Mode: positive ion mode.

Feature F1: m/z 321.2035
67.0546	4	C5H7+
69.0701	4	C5H9+
81.0700	10	C6H9+
93.0699	8	C7H9+
95.0855	12	C7H11+
105.0700	6	C8H9+
107.0856	12	C8H11+
109.0648	2	C7H9O+
109.1011	8	C8H13+
119.0854	5	C9H11+
121.1012	9
123.0804	3	C8H11O+
123.1166	4	C9H15+
131.0854	3	C10H11+
133.1011	5	C10H13+
135.1169	6	C10H15+
145.1011	4	C11H13+
147.1168	5	C11H15+
149.1326	10	C11H17+
157.1011	2	C12H13+
159.1169	9	C12H15+
161.1323	3	C12H17+
163.1481	3	C12H19+
173.1325	6	C13H17+
207.1741	11	C14H23O+
211.1481	5	C16H19+
213.1634	3	C16H21+
225.1637	3	C17H21+ loss of H9NaO4
265.1956	4
275.2108	2
275.2372	6
279.2102	4
285.1955	5
303.2027	6
303.2385	5
321.2037	100	C17H30NaO4+ precursor
Annotation: Tentative composition C17H30NaO4+. This ion alone may not settle the call. Retention time: 342 s.

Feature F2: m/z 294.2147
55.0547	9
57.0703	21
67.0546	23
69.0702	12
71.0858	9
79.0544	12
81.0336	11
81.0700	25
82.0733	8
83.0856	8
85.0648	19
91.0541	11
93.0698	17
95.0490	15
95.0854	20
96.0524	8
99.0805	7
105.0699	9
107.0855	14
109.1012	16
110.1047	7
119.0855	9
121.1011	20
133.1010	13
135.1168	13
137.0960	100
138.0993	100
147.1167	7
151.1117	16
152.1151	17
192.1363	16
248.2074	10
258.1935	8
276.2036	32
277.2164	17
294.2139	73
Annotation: The ion is C18H29O3+. The selected precursor is its M+1 isotope peak. Retention time: 343 s.

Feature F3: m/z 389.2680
81.0700	26	C6H9+
93.0698	20	C7H9+
95.0856	41	C7H11+
97.0647	27	C6H9O+
105.0697	20	C8H9+
107.0854	33	C8H11+
109.0648	25	C7H9O+
109.1012	20	C8H13+
119.0855	29	C9H11+
121.1011	26
123.0806	17	C8H11O+
131.0854	13	C10H11+
133.1012	31	C10H13+
135.1167	18	C10H15+
145.1009	25	C11H13+
147.1167	22	C11H15+
157.1012	30	C12H13+
159.1169	36	C12H15+
161.1322	13	C12H17+
163.1115	19	C11H15O+
171.1162	18	C13H15+
173.1322	23	C13H17+
175.1117	28	C12H15O+
177.1269	15	C12H17O+
183.1166	15	C14H15+
185.1326	19	C14H17+
189.1271	16	C13H17O+
197.1323	15	C15H17+
211.1475	23	C16H19+
241.1589	13	C17H21O+
277.1956	13	C21H25+
317.2258	13	C24H29+ loss of H8O4
335.2366	74	C24H31O+ loss of 3 H2O
353.2465	100	C24H33O2+ loss of 2 H2O
371.2567	52
389.2688	46	C24H37O4+ precursor
Annotation: The ion is C24H37O4+. Class: Steroids and steroid derivatives. Retention time: 335 s.
Structure candidates, most likely first: CC(CCC(=O)O)C1CCC2C3C(=O)C(O)C4CC(O)CCC4(C)C3CCC12C as [M+H-H2O]+: 30%; 9(11),(5beta)-Cholenic acid-3alpha-ol-12-one, CC(CCC(=O)O)C1CCC2C3CCC4CC(O)CCC4(C)C3=CC(=O)C12C as [M+H]+: 7%; 3beta-Hydroxy-11-oxo-5beta-chol-8-en-24-oic Acid, CC(CCC(=O)O)C1CCC2C3=C(C(=O)CC21C)C1(C)CCC(O)CC1CC3 as [M+H]+: 5%; 3,6-Diketocholanic acid, CC(CCC(=O)O)C1CCC2C3CC(=O)C4CC(=O)CCC4(C)C3CCC12C as [M+H]+: 4%; something else: 54%

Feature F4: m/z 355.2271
55.0546	9	C4H7+
57.0704	10	C4H9+
67.0546	18	C5H7+
69.0701	14	C5H9+
71.0858	8	C5H11+
81.0700	29	C6H9+
83.0856	13	C6H11+
93.0698	10	C7H9+
95.0855	31	C7H11+
96.0887	8
97.1013	8	C7H13+
103.0756	15	C5H11O2+
107.0853	19	C8H11+
107.9915	7
109.1011	22	C8H13+
119.0853	14	C9H11+
121.0648	34	C8H9O+
121.1011	23
123.1168	9	C9H15+
126.0021	54
133.1011	10	C10H13+
135.1166	11	C10H15+
147.0804	100	C10H11O+
147.1172	8	C11H15+
159.0806	14	C11H11O+
159.1165	8	C12H15+
161.0957	13	C11H13O+
161.1326	19	C12H17+
167.1067	8	C10H15O2+
171.0803	14	C12H11O+
173.0961	44	C12H13O+
187.1119	11	C13H15O+
221.1540	7	C14H21O2+
253.2719	11
337.2420	81
355.2264	29	C23H31O3+ precursor
Annotation: Tentative composition C23H31O3+. Retention time: 343 s.
Structure candidates for C23H30O3 [M+H]+, most likely first: COc1ccc2c(c1)CCC1C2CCC2(C)C(C(C)OC(C)=O)=CCC12: 8%; CC(=O)OC(C)C1CCC2C3C=CC4=CC(=O)C=CC4(C)C3CCC12C: 7%; something else: 85%

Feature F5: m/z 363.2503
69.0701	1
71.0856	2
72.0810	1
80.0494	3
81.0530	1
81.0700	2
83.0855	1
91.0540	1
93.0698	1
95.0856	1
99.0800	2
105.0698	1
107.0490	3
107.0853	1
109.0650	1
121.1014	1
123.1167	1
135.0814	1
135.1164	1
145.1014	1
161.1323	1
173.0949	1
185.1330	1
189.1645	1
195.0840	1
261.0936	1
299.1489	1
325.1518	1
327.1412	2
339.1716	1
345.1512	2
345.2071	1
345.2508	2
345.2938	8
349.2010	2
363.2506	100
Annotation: The ion is C20H36NaO4+. This ion alone may not settle the call. Retention time: 326 s.

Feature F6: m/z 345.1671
67.0544	5	C5H7+
69.0701	4	C5H9+
70.9191	2
79.0544	2	C6H7+
81.0332	3	C5H5O+
81.0698	6	C6H9+
83.0855	3	C6H11+
93.0696	5	C7H9+
95.0854	4	C7H11+
105.0703	3	C8H9+
107.0855	6	C8H11+
109.1011	6	C8H13+
119.0854	5	C9H11+
121.0645	4	C8H9O+
121.1007	8
122.0681	3
131.0493	4	C9H7O+
133.1010	4	C10H13+
135.1167	3	C10H15+
147.1173	4	C11H15+
149.1317	2	C11H17+
153.0903	3	C9H13O2+
173.1312	3
191.0695	4	C11H11O3+
199.1452	2
235.2832	3
285.1852	3
295.0950	4
313.1080	17
345.1670	100	C18H26NaO5+ precursor
Annotation: Tentative composition C18H26NaO5+. A better scan would help confirm this. Retention time: 337 s.

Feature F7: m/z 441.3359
81.0699	14	C6H9+
93.0698	12	C7H9+
95.0492	12	C6H7O+
95.0854	23	C7H11+
107.0855	20	C8H11+
109.1012	17	C8H13+
119.0855	19	C9H11+
121.1011	18
133.1010	18	C10H13+
135.1167	12	C10H15+
145.1011	18	C11H13+
147.1168	15	C11H15+
149.0961	14	C10H13O+
159.0805	32	C11H11O+
161.1324	16	C12H17+
173.0962	31	C12H13O+
173.1324	15	C13H17+
175.1117	15	C12H15O+
177.0909	32	C11H13O2+
187.1477	14	C14H19+
189.0907	29	C12H13O2+
191.1064	46	C12H15O2+
203.1064	35	C13H15O2+
205.0857	18	C12H13O3+
217.1223	14	C14H17O2+
219.1016	71	C13H15O3+
263.1270	23
333.1845	12
361.1802	20
363.1953	12
379.1902	28
380.1971	12
405.2059	34
423.2162	100
423.3221	13
441.3339	15	C29H45O3+ precursor
Annotation: Tentative composition C29H45O3+. Retention time: 347 s.

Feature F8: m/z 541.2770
55.0548	4
57.0339	2
57.0703	10	C4H9+
67.0545	5	C5H7+
69.0702	11	C5H9+
71.0857	9	C5H11+
81.0336	3
81.0700	14	C6H9+
83.0855	8	C6H11+
85.1013	6	C6H13+
95.0855	22	C7H11+
97.1013	8	C7H13+
98.9840	26	H4O4P+
109.0285	7	C6H5O2+
109.1012	10	C8H13+
111.1169	6	C8H15+
123.1167	7	C9H15+
137.1331	4	C10H17+
151.1478	2
155.0103	100	C3H8O5P+
299.2580	59	C18H35O3+
317.0623	5	C9H18O10P+
379.2227	3
387.2731	6	C21H39O6+
Annotation: Tentatively the lipid LPI 15:0 (C24H47O12P, [M+H-H2O]+). Retention time: 338 s.

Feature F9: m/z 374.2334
55.0547	1
57.0704	2
67.0545	5	C5H7+
69.0701	3	C5H9+
70.0653	4	C4H8N+
77.0059	3
81.0700	10	C6H9+
83.0857	6	C6H11+
94.0322	1
95.0857	10	C7H11+
97.1012	6	C7H13+
104.9617	46	H2NaO3S+
109.1011	8	C8H13+
111.1169	3	C8H15+
121.1011	2
123.1165	4	C9H15+
137.1319	2
145.9882	20	C2H5NNaO3S+
252.2682	4
259.2391	7
274.2502	5
275.2336	9
276.2665	2
292.2820	3
339.1962	36
356.2229	65	C17H35NNaO3S+ loss of H2O
374.2336	100	C17H37NNaO4S+ precursor
Annotation: Tentative composition C17H37NNaO4S+. Retention time: 344 s.

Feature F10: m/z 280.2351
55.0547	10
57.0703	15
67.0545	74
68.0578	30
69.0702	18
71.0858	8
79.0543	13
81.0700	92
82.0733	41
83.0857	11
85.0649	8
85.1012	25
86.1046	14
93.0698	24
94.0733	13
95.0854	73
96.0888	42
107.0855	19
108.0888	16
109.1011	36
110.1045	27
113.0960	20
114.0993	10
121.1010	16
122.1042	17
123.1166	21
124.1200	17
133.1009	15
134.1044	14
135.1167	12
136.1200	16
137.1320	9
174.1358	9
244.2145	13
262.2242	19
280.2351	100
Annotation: The ion is C18H31O2+. Class: Fatty Acyls. The selected precursor is its M+1 isotope peak. Retention time: 327 s.

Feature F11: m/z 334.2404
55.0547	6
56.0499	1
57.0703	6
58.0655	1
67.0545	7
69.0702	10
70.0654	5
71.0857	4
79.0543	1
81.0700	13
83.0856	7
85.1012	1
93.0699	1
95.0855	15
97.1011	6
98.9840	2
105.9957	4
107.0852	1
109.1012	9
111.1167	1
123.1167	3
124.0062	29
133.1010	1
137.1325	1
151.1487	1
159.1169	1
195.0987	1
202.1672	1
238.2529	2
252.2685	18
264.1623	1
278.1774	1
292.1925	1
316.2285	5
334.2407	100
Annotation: Candidate ion formulas, none certain: C17H36NO3S+ 0.24. By mass alone: 123.1167 C9H15+, 109.1012 C8H13+, 97.1011 C7H13+, 95.0855 C7H11+, 83.0856 C6H11+, 81.0700 C6H9+, 71.0857 C5H11+, 70.0654 C4H8N+, 69.0702 C5H9+, 67.0545 C5H7+, 57.0703 C4H9+, 55.0547 C4H7+. Retention time: 343 s.

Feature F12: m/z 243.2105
67.0545	4	C5H7+
69.0702	6	C5H9+
81.0701	11	C6H9+
83.0493	11
83.0857	3	C6H11+
91.0542	5	C7H7+
93.0697	6	C7H9+
95.0855	11	C7H11+
105.0700	9	C8H9+
107.0855	9	C8H11+
109.1011	9	C8H13+
117.0698	4	C9H9+
119.0853	8	C9H11+
121.1011	11
131.0853	11	C10H11+
133.1012	9	C10H13+
135.1166	9	C10H15+
143.0854	6	C11H11+
145.1013	19	C11H13+ loss of C7H14
147.1167	13	C11H15+ loss of C7H12
149.1327	8	C11H17+ loss of C7H10
157.1010	6	C12H13+ loss of C6H14
159.1169	19	C12H15+ loss of C6H12
161.1324	10	C12H17+ loss of C6H10
169.1013	14
173.1328	15	C13H17+ loss of C5H10
183.1166	8
185.1327	6	C14H17+ loss of C4H10
187.1116	3
187.1480	12	C14H19+ loss of C4H8
199.1479	3	C15H19+ loss of C3H8
201.1640	11	C15H21+ loss of C3H6
215.1436	15
215.1790	9	C16H23+ loss of C2H4
225.1639	27
243.2106	100	C18H27+ precursor
Annotation: The ion is C18H27+. Retention time: 342 s.
Structure candidates for C18H28O [M+H-H2O]+, most likely first: CCC=CCC=CCC=CC=CC(O)CC=CCC (in silico): 4%; CCC=CCC=CC=CC(O)CC=CCC=CCC (in silico): 3%; CCC=CCC=CCC=CCC=CC=CC(O)CC (in silico): 3%; something else: 90%

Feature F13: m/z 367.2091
55.0546	2	C4H7+
57.0338	2	C3H5O+
67.0545	4	C5H7+
69.0701	5	C5H9+
71.0858	21	C5H11+
79.0543	2
81.0700	5	C6H9+
83.0856	2
91.0542	1
93.0697	4	C7H9+
95.0854	5	C7H11+
97.1011	4	C7H13+
99.0804	15	C6H11O+
105.0696	2
107.0855	5	C8H11+
109.1012	3	C8H13+
119.0853	3	C9H11+
121.0640	2
121.1008	2
123.0048	3	C4H4NaO3+
123.1163	2
125.0958	4	C8H13O+
133.1009	5	C10H13+
135.0802	1
135.1164	2	C10H15+
145.1014	1
149.1322	3	C11H17+
167.1062	2
171.0797	1
177.1273	2	C12H17O+
189.1115	3	C9H17O4+
251.1251	18	C12H20NaO4+
275.1999	5	C18H27O2+ loss of H5NaO4
293.2109	53	C18H29O3+ loss of H3NaO3
333.2015	2
367.2079	100	C18H32NaO6+ precursor
Annotation: Likely formula C18H32O6 ([M+Na]+, ion C18H32NaO6+). Retention time: 331 s.

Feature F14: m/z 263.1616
55.0547	6	C4H7+
57.0704	9	C4H9+
67.0546	17	C5H7+
69.0701	10	C5H9+
79.0544	8	C6H7+
81.0700	32	C6H9+
83.0857	8	C6H11+
85.0647	5	C5H9O+
91.0543	9	C7H7+
93.0699	20	C7H9+
95.0491	6	C6H7O+
95.0854	39	C7H11+
97.1014	6	C7H13+
105.0695	11	C8H9+
107.0855	20	C8H11+
109.1011	20	C8H13+
119.0856	13	C9H11+
121.1011	17
123.0803	5	C8H11O+
123.1168	10	C9H15+
133.1012	21	C10H13+
135.1169	14	C10H15+
145.1007	7	C11H13+
147.1169	15	C11H15+
149.1324	9	C11H17+
151.1118	8	C10H15O+
161.1323	8	C12H17+
163.1475	7	C12H19+
175.1481	6	C13H19+ loss of CH5NaO3
181.1221	7	C11H17O2+ loss of C3H7NaO
189.1635	5	C14H21+ loss of H3NaO3
191.1062	23
203.1786	5
219.1017	19
245.2260	23
263.1617	100	C14H24NaO3+ precursor
Annotation: Tentative composition C14H24NaO3+. Retention time: 331 s.

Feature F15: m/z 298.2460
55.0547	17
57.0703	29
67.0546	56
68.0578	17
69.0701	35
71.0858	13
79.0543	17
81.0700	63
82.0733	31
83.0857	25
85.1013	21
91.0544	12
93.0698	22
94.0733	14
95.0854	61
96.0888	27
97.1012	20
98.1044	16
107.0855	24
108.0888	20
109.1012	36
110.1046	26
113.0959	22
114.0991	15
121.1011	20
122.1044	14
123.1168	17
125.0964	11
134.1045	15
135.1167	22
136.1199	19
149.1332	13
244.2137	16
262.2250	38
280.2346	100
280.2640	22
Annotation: The ion is C18H33O3+. The selected precursor is its M+1 isotope peak. Retention time: 337 s.

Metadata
Source given for the study: environmental samples
Instrument: Q Exactive
Study design: Environmental samples from many habitats (soil, sediment, water, plants, animals) contributed to the Earth Microbiome Project were profiled by untargeted LC-MS/MS. The design is a cross-habitat survey without a single intervention; blanks and QC mixes are included.
Method: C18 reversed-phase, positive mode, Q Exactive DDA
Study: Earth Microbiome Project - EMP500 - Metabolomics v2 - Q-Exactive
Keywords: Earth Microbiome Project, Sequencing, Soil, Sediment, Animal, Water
